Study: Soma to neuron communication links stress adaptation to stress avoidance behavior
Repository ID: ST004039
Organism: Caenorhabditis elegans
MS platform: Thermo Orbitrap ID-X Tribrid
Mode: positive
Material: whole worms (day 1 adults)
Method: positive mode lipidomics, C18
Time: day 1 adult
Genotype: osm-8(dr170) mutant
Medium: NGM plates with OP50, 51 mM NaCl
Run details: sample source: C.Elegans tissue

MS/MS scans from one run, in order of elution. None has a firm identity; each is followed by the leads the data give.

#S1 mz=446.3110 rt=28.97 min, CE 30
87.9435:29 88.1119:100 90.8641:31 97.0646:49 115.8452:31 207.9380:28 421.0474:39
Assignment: Best ion formula, uncertain: C23H44NO7+. This scan alone may not settle the call. Much of the strong signal is not assigned to this ion. The spectrum may be mixed.

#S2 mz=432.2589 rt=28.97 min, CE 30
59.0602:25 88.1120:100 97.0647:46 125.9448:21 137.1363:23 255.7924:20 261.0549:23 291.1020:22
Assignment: By mass alone: 97.0647 C6H9O+, 88.1120 C5H14N+, 59.0602 C2H7N2+. The spectrum may be mixed.

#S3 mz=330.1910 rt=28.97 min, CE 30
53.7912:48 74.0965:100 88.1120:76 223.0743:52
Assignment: Ion formula C16H28NO6+; adduct and structure open. The spectrum may be mixed.
Fragment ions: 74.0965: C4H12N+ | 88.1120: C5H14N+
Candidates for C16H27NO6 [M+H]+, with the chance of each: Gabapentin enacarbil, CC(OC(=O)NCC1(CC(=O)O)CCCCC1)OC(=O)C(C)C, p=0.26 | other, p=0.74

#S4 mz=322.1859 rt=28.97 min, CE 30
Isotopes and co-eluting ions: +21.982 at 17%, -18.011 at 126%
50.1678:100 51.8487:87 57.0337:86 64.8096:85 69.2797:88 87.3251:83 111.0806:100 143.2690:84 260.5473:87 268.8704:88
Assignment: Ion formula C14H28NO7+; adduct and structure open. This scan alone may not settle the call. Much of the strong signal is not assigned to this ion.

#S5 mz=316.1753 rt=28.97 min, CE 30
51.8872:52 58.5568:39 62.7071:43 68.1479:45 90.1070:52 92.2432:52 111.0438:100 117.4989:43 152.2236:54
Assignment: Best ion formula, uncertain: C15H26NO6+. This scan alone may not settle the call. Much of the strong signal is not assigned to this ion. The spectrum may be mixed.

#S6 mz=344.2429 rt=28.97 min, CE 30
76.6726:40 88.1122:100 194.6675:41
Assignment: Best ion formula, uncertain: C18H34NO5+. This scan alone may not settle the call. The spectrum may be mixed.
Fragment ions: 88.1122: C5H14N+

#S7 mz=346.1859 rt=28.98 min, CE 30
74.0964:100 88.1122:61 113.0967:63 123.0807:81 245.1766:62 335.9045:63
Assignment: Best ion formula, uncertain: C16H28NO7+. This scan alone may not settle the call. The spectrum may be mixed.
Fragment ions: 74.0964: C4H12N+ | 88.1122: C5H14N+ | 113.0967: C7H13O+ | 123.0807: C8H11O+

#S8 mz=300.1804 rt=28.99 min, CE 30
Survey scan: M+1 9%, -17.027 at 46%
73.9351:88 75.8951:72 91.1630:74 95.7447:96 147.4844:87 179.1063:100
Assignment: Best ion formula, uncertain: C15H26NO5+. Much of the strong signal is not assigned to this ion.

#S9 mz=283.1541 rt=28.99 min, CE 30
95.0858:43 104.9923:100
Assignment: Best ion formula, uncertain: C15H23O5+. This ion alone may not settle the call. Much of the strong signal is not assigned to this ion. The spectrum may be mixed.

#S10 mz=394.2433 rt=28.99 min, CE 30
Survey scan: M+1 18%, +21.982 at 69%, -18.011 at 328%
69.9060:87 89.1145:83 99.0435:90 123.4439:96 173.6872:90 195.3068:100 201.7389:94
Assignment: Best ion formula, uncertain: C18H36NO8+. This ion alone may not settle the call. Much of the strong signal is not assigned to this ion.

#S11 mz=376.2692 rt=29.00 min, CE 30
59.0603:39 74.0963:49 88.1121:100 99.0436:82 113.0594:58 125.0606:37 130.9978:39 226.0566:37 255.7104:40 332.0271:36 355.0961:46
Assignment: Best ion formula, uncertain: C19H38NO6+. This scan alone may not settle the call. The spectrum may be mixed.
Fragment ions: 74.0963: C4H12N+ | 88.1121: C5H14N+ | 99.0436: C5H7O2+ | 113.0594: C6H9O2+ | 130.9978: C4H3O5+

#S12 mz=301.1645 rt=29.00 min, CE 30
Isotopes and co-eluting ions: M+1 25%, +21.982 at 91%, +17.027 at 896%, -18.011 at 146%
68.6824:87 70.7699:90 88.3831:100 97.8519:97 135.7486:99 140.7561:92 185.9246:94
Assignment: Best ion formula, uncertain: C15H25O6+. This ion alone may not settle the call. Much of the strong signal is not assigned to this ion.

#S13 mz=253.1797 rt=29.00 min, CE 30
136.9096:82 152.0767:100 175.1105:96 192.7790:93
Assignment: Ion formula C15H25O3+; adduct and structure open. This scan alone may not settle the call. Much of the strong signal is not assigned to this ion. The spectrum may be mixed.

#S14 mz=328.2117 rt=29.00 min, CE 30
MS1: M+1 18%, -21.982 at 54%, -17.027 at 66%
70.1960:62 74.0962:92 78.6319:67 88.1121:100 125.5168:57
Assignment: Best ion formula, uncertain: C17H30NO5+. This ion alone may not settle the call.
Fragment ions: 74.0962: C4H12N+ | 88.1121: C5H14N+

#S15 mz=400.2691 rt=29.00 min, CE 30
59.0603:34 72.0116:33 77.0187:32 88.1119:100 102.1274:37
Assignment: Ion formula C21H38NO6+; adduct and structure open. This scan alone may not settle the call. The spectrum may be mixed.
Fragment ions: 88.1119: C5H14N+ | 102.1274: C6H16N+
Candidates for C21H37NO6 [M+H]+, with the chance of each: C=C(C)C(=O)OCCNC(=O)OCCCCCC(=O)OCC(CC)CCCC, p=0.12 | other, p=0.88

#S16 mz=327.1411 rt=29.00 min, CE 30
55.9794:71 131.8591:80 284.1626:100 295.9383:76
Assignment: Best ion formula, uncertain: C14H24NaO7+. This ion alone may not settle the call. Much of the strong signal is not assigned to this ion. The spectrum may be mixed.

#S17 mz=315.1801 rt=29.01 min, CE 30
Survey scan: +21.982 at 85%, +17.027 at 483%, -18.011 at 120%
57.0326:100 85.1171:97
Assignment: Best ion formula, uncertain: C16H27O6+. This ion alone may not settle the call.
Fragment ions: 57.0326: C3H5O+

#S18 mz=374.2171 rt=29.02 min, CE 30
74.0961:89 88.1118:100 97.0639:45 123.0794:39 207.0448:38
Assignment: Best ion formula, uncertain: C18H32NO7+. This scan alone may not settle the call. The spectrum may be mixed.
Fragment ions: 74.0961: C4H12N+ | 88.1118: C5H14N+ | 97.0639: C6H9O+ | 123.0794: C8H11O+

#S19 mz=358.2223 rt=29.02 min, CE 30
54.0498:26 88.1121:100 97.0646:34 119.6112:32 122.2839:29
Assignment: Best ion formula, uncertain: C18H32NO6+. This scan alone may not settle the call. The spectrum may be mixed.
Fragment ions: 88.1121: C5H14N+ | 97.0646: C6H9O+

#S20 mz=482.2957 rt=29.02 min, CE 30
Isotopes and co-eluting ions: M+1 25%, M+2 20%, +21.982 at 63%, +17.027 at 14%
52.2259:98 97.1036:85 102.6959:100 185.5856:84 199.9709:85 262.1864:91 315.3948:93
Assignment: Best ion formula, uncertain: C22H44NO10+. This ion alone may not settle the call. Much of the strong signal is not assigned to this ion.

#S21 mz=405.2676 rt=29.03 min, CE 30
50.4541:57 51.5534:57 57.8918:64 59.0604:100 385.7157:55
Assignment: Best ion formula, uncertain: C20H38NO7+. The selected precursor is its M+1 isotope peak. The spectrum may be mixed.

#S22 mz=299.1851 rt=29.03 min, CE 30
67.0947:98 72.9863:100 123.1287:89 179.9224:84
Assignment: Best ion formula, uncertain: C16H27O5+. This ion alone may not settle the call. Much of the strong signal is not assigned to this ion. The spectrum may be mixed.
